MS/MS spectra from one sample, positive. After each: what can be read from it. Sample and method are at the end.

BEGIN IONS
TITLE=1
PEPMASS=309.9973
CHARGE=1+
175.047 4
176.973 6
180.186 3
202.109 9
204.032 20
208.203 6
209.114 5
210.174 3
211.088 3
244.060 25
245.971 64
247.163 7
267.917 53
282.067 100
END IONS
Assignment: Likely inorganic or metal-containing ion. A better scan would help confirm this. Confidence 0.78. Elutes at 34 s. Collision energy 35.

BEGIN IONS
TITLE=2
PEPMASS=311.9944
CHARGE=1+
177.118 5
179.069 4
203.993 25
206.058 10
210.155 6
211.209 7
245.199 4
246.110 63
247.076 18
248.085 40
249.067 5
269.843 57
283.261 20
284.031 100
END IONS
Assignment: Likely inorganic or metal-containing ion. A better scan would help confirm this. Confidence 0.78. Elutes at 34 s. Collision energy 35.

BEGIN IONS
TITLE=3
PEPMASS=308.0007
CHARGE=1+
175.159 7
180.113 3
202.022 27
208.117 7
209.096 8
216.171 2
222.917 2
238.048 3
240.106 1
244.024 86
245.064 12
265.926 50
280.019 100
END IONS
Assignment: Likely inorganic or metal-containing ion. A better scan would help confirm this. Confidence 0.78. Elutes at 35 s. Collision energy 35.

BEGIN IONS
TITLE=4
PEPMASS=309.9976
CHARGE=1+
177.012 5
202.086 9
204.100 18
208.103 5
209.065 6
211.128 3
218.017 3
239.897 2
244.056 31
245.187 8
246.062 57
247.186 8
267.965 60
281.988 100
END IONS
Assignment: Likely inorganic or metal-containing ion. Confidence 0.80. Elutes at 35 s. Collision energy 35.

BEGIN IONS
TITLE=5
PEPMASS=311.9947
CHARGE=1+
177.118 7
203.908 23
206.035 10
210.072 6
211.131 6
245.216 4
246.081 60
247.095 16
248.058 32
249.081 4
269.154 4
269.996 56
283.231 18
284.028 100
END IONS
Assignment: Likely inorganic or metal-containing ion. A better scan would help confirm this. Confidence 0.78. Elutes at 36 s. Collision energy 35.

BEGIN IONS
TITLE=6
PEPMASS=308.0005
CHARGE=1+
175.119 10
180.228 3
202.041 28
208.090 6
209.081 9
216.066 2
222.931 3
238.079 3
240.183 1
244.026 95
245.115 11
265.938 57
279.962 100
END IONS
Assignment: Likely inorganic or metal-containing ion. A better scan would help confirm this. Confidence 0.78. Elutes at 37 s. Collision energy 35.

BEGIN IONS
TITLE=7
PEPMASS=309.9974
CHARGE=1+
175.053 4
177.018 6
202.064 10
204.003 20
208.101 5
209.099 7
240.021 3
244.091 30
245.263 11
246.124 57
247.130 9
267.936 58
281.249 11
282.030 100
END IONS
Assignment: Likely inorganic or metal-containing ion. A better scan would help confirm this. Confidence 0.78. Elutes at 37 s. Collision energy 35.

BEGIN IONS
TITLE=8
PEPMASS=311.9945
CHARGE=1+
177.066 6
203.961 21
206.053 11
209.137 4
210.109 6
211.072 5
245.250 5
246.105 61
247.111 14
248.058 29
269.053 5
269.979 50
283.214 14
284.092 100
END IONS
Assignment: Likely inorganic or metal-containing ion. A better scan would help confirm this. Confidence 0.78. Elutes at 38 s. Collision energy 35.

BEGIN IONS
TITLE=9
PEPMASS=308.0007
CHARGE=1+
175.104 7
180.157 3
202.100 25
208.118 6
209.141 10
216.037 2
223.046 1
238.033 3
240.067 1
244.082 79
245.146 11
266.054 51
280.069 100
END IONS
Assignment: Likely inorganic or metal-containing ion. A better scan would help confirm this. Confidence 0.78. Elutes at 38 s. Collision energy 35.

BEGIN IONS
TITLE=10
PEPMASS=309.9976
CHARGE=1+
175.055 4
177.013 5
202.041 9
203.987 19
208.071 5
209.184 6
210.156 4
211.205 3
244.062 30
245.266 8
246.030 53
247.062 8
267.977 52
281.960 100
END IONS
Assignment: Likely inorganic or metal-containing ion. A better scan would help confirm this. Confidence 0.78. Elutes at 39 s. Collision energy 35.

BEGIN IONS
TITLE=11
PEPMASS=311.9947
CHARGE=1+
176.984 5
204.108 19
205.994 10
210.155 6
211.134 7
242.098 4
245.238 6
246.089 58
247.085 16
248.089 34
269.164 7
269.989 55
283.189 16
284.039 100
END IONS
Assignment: Likely inorganic or metal-containing ion. A better scan would help confirm this. Confidence 0.78. Elutes at 39 s. Collision energy 35.

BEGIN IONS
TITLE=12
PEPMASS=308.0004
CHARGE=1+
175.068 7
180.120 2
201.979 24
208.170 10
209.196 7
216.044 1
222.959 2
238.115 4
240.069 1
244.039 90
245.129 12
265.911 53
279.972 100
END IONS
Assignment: Likely inorganic or metal-containing ion. Confidence 0.80. Elutes at 40 s. Collision energy 35.

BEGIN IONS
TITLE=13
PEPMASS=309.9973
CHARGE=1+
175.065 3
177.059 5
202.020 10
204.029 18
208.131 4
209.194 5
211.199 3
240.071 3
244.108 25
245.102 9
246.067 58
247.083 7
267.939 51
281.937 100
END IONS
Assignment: Likely inorganic or metal-containing ion. A better scan would help confirm this. Confidence 0.78. Elutes at 40 s. Collision energy 35.

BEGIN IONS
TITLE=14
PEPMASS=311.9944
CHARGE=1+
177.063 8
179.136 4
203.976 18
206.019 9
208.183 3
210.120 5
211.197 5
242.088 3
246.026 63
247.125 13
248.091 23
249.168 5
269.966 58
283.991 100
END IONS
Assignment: Likely inorganic or metal-containing ion. A better scan would help confirm this. Confidence 0.78. Elutes at 42 s. Collision energy 35.

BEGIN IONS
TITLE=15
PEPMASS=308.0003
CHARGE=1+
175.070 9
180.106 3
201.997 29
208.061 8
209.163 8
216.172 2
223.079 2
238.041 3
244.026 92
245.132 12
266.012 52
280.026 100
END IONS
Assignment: Likely inorganic or metal-containing ion. A better scan would help confirm this. Confidence 0.78. Elutes at 42 s. Collision energy 35.

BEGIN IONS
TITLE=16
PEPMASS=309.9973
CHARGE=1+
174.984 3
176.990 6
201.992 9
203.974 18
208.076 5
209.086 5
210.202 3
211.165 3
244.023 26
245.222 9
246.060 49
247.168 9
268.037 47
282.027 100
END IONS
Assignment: Likely inorganic or metal-containing ion. A better scan would help confirm this. Confidence 0.78. Elutes at 43 s. Collision energy 35.

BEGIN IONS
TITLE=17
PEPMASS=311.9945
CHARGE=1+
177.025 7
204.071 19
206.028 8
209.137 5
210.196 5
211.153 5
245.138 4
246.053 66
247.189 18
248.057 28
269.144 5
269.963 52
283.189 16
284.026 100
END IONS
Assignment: Likely inorganic or metal-containing ion. A better scan would help confirm this. Confidence 0.78. Elutes at 43 s. Collision energy 35.

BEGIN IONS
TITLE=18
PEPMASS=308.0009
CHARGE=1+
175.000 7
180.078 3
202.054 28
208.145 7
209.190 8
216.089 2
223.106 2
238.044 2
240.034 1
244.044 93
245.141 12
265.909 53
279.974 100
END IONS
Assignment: Likely inorganic or metal-containing ion. A better scan would help confirm this. Confidence 0.78. Elutes at 44 s. Collision energy 35.

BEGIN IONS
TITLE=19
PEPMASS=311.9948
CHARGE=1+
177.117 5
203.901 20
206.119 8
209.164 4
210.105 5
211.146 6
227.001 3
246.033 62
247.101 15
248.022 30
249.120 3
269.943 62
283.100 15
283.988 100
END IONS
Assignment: Likely inorganic or metal-containing ion. A better scan would help confirm this. Confidence 0.78. Elutes at 45 s. Collision energy 35.

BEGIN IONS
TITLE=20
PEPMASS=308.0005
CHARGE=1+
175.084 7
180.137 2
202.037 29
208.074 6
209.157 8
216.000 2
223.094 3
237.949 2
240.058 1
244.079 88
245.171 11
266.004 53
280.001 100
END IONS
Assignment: Likely inorganic or metal-containing ion. A better scan would help confirm this. Confidence 0.78. Elutes at 46 s. Collision energy 35.

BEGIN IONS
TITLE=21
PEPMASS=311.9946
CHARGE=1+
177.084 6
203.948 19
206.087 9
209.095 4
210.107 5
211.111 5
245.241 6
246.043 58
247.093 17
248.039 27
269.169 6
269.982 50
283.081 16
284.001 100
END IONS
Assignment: Likely inorganic or metal-containing ion. A better scan would help confirm this. Confidence 0.78. Elutes at 47 s. Collision energy 35.

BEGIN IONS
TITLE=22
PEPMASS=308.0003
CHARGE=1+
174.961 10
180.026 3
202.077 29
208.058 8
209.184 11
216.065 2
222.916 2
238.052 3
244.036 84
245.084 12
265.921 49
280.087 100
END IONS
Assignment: Likely inorganic or metal-containing ion. A better scan would help confirm this. Confidence 0.78. Elutes at 47 s. Collision energy 35.

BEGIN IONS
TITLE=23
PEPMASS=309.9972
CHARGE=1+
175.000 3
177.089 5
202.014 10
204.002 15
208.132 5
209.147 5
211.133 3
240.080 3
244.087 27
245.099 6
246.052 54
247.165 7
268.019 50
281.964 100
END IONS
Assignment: Likely inorganic or metal-containing ion. A better scan would help confirm this. Confidence 0.78. Elutes at 47 s. Collision energy 35.

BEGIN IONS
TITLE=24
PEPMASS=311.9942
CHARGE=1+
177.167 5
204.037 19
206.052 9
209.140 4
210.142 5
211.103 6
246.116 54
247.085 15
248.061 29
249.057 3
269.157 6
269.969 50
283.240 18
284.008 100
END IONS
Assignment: Likely inorganic or metal-containing ion. A better scan would help confirm this. Confidence 0.78. Elutes at 48 s. Collision energy 35.

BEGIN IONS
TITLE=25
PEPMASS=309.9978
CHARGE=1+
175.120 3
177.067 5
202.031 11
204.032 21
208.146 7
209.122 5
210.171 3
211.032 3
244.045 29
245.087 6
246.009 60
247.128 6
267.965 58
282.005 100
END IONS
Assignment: Likely inorganic or metal-containing ion. A better scan would help confirm this. Confidence 0.78. Elutes at 49 s. Collision energy 35.

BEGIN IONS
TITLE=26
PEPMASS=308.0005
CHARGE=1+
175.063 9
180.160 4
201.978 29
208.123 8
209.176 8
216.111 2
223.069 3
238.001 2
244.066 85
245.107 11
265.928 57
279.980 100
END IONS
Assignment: Likely inorganic or metal-containing ion. A better scan would help confirm this. Confidence 0.78. Elutes at 50 s. Collision energy 35.

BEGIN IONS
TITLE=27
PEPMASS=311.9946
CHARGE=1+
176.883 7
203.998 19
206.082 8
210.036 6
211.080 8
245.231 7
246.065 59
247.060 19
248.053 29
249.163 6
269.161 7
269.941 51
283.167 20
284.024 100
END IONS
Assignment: Likely inorganic or metal-containing ion. A better scan would help confirm this. Confidence 0.78. Elutes at 51 s. Collision energy 35.

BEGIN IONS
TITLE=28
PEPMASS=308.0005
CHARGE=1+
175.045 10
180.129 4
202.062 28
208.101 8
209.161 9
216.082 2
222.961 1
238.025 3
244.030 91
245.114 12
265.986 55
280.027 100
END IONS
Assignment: Likely inorganic or metal-containing ion. A better scan would help confirm this. Confidence 0.78. Elutes at 52 s. Collision energy 35.

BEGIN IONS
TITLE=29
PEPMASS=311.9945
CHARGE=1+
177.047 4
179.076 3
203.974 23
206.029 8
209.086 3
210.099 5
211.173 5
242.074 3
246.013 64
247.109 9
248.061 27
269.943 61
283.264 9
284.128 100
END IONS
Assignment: Likely inorganic or metal-containing ion. A better scan would help confirm this. Confidence 0.78. Elutes at 53 s. Collision energy 35.

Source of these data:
Study organism: Brassica oleracea var. capitata
Acquired on: LTQ-FT (Thermo Fisher Scientific)
Sample: organism: Brassica oleracea var. capitata; tissue: leaf; cultivar: Hatukoi
Project: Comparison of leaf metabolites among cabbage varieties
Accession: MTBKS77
